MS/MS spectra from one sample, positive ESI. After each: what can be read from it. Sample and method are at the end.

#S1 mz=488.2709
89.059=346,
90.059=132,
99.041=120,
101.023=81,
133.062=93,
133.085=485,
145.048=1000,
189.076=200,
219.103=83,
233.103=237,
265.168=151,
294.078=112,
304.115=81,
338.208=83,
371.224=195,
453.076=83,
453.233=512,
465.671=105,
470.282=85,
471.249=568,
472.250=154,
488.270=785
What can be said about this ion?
Precursor loses H2O + NH3 to 453.233. Low-mass fragments fit 101.023 C4H5O3+, 89.059 C4H9O2+. Often a marker: 89.059 (polyethylene glycol unit); isomers are possible. No confident formula. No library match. It comes off at 2.9 min.

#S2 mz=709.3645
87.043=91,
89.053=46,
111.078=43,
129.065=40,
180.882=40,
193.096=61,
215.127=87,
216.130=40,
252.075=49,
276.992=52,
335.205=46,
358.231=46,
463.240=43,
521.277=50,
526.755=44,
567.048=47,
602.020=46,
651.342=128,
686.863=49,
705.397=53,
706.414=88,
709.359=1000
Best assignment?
Low-mass fragments fit 129.065 C5H9N2O2+. No confident formula. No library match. It comes off at 4.0 min.

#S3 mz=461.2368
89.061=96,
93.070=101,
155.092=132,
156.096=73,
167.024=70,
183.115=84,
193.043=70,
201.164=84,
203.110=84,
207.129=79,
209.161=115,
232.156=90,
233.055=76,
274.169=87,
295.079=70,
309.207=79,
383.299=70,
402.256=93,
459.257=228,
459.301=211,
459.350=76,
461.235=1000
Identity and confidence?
Low-mass fragments fit 155.092 C6H11N4O+, 93.070 C7H9+. No confident formula. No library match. It comes off at 4.3 min.

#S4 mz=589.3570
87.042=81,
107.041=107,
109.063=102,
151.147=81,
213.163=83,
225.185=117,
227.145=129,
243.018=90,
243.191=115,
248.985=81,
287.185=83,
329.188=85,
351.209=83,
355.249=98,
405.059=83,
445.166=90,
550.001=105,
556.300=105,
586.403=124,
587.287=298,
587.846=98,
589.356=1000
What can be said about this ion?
Low-mass fragments fit 151.147 C11H19+. No confident formula. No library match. It comes off at 4.8 min.

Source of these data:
Sample origin: Homo sapiens
MS platform: maXis
Study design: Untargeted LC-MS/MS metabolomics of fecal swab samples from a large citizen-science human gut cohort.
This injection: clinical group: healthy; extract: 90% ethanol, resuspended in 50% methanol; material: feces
Project: AmericanGut3K dataset
